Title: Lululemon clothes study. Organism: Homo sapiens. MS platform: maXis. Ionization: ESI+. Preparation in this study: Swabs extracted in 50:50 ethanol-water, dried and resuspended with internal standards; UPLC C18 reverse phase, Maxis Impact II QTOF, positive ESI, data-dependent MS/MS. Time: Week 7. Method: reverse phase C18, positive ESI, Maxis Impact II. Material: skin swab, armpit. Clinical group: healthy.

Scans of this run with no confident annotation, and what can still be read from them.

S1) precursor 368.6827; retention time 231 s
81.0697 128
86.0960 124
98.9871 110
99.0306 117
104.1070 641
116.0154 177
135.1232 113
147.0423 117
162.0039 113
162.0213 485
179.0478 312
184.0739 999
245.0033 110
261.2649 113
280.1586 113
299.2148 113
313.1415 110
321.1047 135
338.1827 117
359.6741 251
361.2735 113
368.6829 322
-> Small ions: 104.1070 C5H14NO+, 86.0960 C5H12N+. Commonly read as 104.1070 (choline), though other structures fit. Formula: undetermined. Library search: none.

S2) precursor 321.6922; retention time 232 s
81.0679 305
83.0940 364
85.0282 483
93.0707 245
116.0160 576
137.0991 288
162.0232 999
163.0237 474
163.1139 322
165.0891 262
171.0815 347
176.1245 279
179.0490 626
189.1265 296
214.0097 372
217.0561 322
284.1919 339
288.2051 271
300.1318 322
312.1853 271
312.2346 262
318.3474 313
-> Small ions: 93.0707 C7H9+. Formula: undetermined. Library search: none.

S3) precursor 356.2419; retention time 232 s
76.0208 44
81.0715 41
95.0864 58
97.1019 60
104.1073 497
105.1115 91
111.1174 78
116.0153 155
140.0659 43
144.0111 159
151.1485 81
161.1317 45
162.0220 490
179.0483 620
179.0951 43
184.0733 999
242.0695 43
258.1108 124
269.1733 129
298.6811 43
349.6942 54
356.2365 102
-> Small ions: 111.1174 C8H15+, 104.1073 C5H14NO+, 97.1019 C7H13+, 95.0864 C7H11+. Commonly read as 104.1073 (choline), though other structures fit. Formula: undetermined. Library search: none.

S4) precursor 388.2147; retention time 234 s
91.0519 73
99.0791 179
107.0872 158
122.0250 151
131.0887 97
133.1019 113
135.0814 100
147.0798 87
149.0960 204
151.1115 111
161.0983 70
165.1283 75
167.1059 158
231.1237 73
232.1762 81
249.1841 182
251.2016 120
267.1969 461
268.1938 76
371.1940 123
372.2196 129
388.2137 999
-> Likely formula C19H33NO5S ([M+H]+, ion C19H34NO5S+). A better scan would help confirm this. Confidence 0.83.
Peak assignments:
m/z 388.2137 C19H34NO5S+ (precursor)
m/z 268.1938 C15H26NO3+
m/z 267.1969 C16H27O3+
m/z 251.2016 C16H27O2+
m/z 249.1841 C16H25O2+
m/z 231.1237 C11H19O5+
m/z 167.1059 C10H15O2+
m/z 165.1283 C11H17O+
m/z 161.0983 C8H17OS+
m/z 151.1115 C10H15O+
m/z 149.0960 C10H13O+
m/z 147.0798 C10H11O+
m/z 135.0814 C9H11O+
m/z 133.1019 C10H13+
m/z 131.0887 C7H15S+
m/z 122.0250 C6H4NO2+
m/z 107.0872 C8H11+
m/z 99.0791 C6H11O+

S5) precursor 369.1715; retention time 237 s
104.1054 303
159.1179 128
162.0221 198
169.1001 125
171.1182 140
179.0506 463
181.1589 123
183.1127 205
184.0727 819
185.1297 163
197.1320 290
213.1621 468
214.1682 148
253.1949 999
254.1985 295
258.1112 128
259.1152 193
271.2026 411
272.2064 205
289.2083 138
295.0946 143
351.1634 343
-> Precursor loses H2O to 351.1634, HPO3 to 289.2083. Small ions: 104.1054 C5H14NO+. Commonly read as 104.1054 (choline), though other structures fit. Formula: undetermined. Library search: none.

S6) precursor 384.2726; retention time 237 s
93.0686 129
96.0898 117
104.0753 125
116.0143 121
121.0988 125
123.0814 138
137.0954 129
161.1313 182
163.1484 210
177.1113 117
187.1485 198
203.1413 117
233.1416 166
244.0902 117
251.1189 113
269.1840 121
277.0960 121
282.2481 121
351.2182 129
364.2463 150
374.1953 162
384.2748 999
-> Ion formula probably C21H38NO5+. A better scan would help confirm this.

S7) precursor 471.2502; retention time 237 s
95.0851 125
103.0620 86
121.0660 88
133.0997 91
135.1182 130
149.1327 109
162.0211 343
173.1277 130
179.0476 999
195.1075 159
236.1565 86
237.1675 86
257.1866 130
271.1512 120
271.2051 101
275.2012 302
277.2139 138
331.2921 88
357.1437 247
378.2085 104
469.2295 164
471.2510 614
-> Small ions: 135.1182 C10H15+. Formula candidates: C26H35N2O6+, score 0.08. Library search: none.

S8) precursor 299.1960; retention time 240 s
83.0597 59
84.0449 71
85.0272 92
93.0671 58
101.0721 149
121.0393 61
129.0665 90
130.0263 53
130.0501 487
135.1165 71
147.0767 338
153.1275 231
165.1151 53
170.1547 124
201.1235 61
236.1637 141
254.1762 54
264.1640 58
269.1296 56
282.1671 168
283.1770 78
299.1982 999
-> Likely formula C15H26N2O4 ([M+H]+, ion C15H27N2O4+). Class: Carboxylic acids and derivatives. Confidence 0.84.
Peak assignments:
m/z 299.1982 C15H27N2O4+ (precursor)
m/z 282.1671 C15H24NO4+ (NH3 lost)
m/z 254.1762 C14H24NO3+ (CH3NO lost)
m/z 236.1637 C14H22NO2+ (CH5NO2 lost)
m/z 201.1235 C9H17N2O3+ (C6H10O lost)
m/z 170.1547 C10H20NO+
m/z 153.1275 C10H17O+
m/z 147.0767 C5H11N2O3+
m/z 135.1165 C10H15+
m/z 130.0501 C5H8NO3+
m/z 129.0665 C5H9N2O2+
m/z 121.0393 C6H5N2O+
m/z 101.0721 C4H9N2O+
m/z 93.0671 C2H9N2O2+
m/z 85.0272 C4H5O2+
m/z 84.0449 C4H6NO+
m/z 83.0597 C4H7N2+

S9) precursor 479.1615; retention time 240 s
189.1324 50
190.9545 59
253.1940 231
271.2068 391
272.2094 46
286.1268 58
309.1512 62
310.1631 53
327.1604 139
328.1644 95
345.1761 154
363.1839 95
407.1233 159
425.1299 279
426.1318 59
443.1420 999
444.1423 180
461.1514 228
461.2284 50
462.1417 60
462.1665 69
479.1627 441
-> Precursor loses H2O to 461.1514, 2 H2O to 443.1420, 3 H2O to 425.1299. Formula candidates: C22H27N2O10+, score 0.13. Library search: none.

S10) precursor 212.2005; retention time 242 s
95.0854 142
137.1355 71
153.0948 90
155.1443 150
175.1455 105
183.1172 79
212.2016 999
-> Ion formula probably C13H26NO+.

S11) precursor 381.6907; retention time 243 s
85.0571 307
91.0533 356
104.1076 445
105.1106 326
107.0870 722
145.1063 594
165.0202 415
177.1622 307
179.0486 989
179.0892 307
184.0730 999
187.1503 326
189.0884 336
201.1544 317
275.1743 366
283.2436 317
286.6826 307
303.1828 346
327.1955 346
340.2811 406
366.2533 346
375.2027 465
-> Small ions: 107.0870 C8H11+, 104.1076 C5H14NO+. Commonly read as 104.1076 (choline), though other structures fit. Formula: undetermined. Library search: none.

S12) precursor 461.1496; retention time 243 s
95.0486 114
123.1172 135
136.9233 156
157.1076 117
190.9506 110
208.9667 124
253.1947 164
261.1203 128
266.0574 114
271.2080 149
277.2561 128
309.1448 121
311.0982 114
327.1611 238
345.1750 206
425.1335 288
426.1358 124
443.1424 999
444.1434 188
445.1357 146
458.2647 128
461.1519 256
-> Precursor loses H2O to 443.1424. Formula candidates: C23H27Cl2N4O2+, score 0.41. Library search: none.

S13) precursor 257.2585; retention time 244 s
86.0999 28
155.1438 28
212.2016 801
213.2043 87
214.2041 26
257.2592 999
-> Likely N-[3-(dimethylamino)propyl]decanamide, CCCCCCCCCC(=O)NCCCN(C)C (C15H32N2O, [M+H]+). Class: Fatty Acyls. Confidence 0.78.
Peak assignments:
m/z 257.2592 C15H33N2O+ (precursor)
m/z 212.2016 C13H26NO+ (C2H7N lost)
Candidates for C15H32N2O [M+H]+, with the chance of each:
N-[3-(dimethylamino)propyl]decanamide, CCCCCCCCCC(=O)NCCCN(C)C, p=78%
something else, p=22%

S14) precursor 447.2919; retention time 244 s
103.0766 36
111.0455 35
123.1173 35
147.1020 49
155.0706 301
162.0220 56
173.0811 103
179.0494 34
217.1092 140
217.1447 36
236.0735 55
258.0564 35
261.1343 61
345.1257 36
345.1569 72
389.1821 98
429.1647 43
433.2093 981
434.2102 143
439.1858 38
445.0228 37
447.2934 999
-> Ion formula probably C21H44NaO8+. This ion alone may not settle the call.

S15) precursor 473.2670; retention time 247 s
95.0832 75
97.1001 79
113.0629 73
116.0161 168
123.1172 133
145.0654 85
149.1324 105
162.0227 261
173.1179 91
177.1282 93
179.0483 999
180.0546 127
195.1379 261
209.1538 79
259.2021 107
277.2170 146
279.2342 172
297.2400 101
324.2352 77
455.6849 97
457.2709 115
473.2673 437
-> Small ions: 97.1001 C7H13+. Formula candidates: C23H41N2O6S+, score 0.10. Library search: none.

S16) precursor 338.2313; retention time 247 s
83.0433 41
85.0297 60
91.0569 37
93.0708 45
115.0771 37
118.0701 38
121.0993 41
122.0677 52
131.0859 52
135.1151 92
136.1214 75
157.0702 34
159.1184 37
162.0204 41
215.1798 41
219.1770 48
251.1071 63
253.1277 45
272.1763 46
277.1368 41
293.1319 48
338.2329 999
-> Ion formula probably C19H32NO4+. A better scan would help confirm this.

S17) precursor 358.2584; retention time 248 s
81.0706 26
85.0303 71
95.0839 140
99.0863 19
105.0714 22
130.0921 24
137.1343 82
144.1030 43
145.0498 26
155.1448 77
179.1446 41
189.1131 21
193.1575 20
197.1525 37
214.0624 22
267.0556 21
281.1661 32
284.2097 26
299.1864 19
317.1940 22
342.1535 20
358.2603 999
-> Ion formula probably C19H36NO5+. Confidence 0.81.
Peak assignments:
m/z 358.2603 C19H36NO5+ (precursor)
m/z 299.1864 C16H27O5+ (C3H9N lost)
m/z 197.1525 C12H21O2+
m/z 193.1575 C13H21O+
m/z 189.1131 C9H17O4+
m/z 179.1446 C12H19O+
m/z 155.1448 C10H19O+
m/z 145.0498 C6H9O4+
m/z 144.1030 C7H14NO2+
m/z 137.1343 C10H17+
m/z 105.0714 C8H9+
m/z 95.0839 C7H11+
m/z 85.0303 C4H5O2+
m/z 81.0706 C6H9+

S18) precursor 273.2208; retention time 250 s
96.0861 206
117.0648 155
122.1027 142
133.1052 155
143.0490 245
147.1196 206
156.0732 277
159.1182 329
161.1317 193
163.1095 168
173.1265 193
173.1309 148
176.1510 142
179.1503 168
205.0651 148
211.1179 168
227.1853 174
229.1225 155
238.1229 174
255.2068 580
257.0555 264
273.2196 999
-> Ion formula probably C19H29O+. Some main peaks are unassigned, so the spectrum may be mixed.

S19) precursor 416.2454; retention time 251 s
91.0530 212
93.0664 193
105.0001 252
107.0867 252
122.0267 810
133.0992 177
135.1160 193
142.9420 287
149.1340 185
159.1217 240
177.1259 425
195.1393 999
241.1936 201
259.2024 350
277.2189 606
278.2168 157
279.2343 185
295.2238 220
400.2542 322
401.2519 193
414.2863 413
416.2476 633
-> Likely formula C21H37NO5S ([M+H]+, ion C21H38NO5S+). A better scan would help confirm this. Confidence 0.88.
Peak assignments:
m/z 295.2238 C18H31O3+
m/z 279.2343 C18H31O2+
m/z 278.2168 C14H32NO2S+
m/z 241.1936 C18H25+
m/z 195.1393 C12H19O2+
m/z 177.1259 C12H17O+
m/z 159.1217 C9H19S+
m/z 149.1340 C11H17+
m/z 135.1160 C10H15+
m/z 122.0267 C3H8NO2S+
m/z 107.0867 C8H11+
m/z 105.0001 C3H5O2S+
m/z 91.0530 C7H7+

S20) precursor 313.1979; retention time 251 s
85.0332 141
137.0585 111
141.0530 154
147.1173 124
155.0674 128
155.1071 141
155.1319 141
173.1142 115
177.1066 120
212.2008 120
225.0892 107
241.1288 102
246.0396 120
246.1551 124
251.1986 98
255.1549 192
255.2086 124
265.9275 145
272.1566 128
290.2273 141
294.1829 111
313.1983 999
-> Ion formula probably C15H30NaO5+. This ion alone may not settle the call.

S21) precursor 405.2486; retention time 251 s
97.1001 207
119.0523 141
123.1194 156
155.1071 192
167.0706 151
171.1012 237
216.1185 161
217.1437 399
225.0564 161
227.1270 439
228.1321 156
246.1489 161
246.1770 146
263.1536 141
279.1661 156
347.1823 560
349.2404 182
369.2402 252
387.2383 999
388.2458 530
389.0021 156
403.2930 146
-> Ion formula C20H37O8+; adduct and structure open. A better scan would help confirm this. Some main peaks are unassigned, so the spectrum may be mixed.

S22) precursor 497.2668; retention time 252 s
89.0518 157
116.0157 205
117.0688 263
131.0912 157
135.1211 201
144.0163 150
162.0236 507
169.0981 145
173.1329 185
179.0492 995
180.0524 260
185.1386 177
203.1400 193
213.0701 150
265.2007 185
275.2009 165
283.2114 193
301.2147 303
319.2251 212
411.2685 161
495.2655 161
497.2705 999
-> Tentatively LTD4, CCCCCC=CCC=CC=CC=CC(SCC(N)C(=O)NCC(=O)O)C(O)CCCC(=O)O or a related isomer (C25H40N2O6S, [M+H]+). Class: Carboxylic acids and derivatives. Confidence 0.61.
Peak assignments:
m/z 411.2685 C22H39N2O3S+ (C3H2O3 lost)
m/z 283.2114 C17H31OS+
m/z 203.1400 C9H19N2O3+
m/z 173.1329 C13H17+
m/z 169.0981 C8H13N2O2+
m/z 162.0236 C5H8NO3S+
m/z 117.0688 C9H9+
m/z 116.0157 C4H6NOS+
Candidates, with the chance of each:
LTD4, CCCCCC=CCC=CC=CC=CC(SCC(N)C(=O)NCC(=O)O)C(O)CCCC(=O)O as [M+H]+, p=61%
14,15-LTD4 (LMFA03020032), CCCCCC(O)C(C=CC=CC=CCC=CCCCC(=O)O)SCC(N)C(=O)NCC(=O)O as [M+H]+, p=7%
CCCCCC=CCC(O)C(C=CC(O)CC=CCCCC(=O)O)SCC(N)C(=O)NCC(=O)O as [M+H-H2O]+, p=3%
something else, p=29%
